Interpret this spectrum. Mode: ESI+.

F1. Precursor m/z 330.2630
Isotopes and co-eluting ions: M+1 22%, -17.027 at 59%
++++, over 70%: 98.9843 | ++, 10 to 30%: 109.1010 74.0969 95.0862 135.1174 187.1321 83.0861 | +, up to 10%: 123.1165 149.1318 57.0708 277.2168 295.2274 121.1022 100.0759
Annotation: Likely formula C18H32O4 ([M+NH4]+, ion C18H36NO4+). Much of the strong signal is not assigned to this ion. tR 14.3 min. Energy setting: 30.

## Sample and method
Organism or sample type: Homo sapiens
MS platform: Agilent 6545 QTOF
Run details: material: breast cancer cells; strain: MDA-MB-231; genotype: control (empty vector); extract: 80% methanol; chromatography: Reversed phase; Agilent InfityLab Poroshell 120 SB-C18 (100 x 2.1mm, 2.7um)
Study: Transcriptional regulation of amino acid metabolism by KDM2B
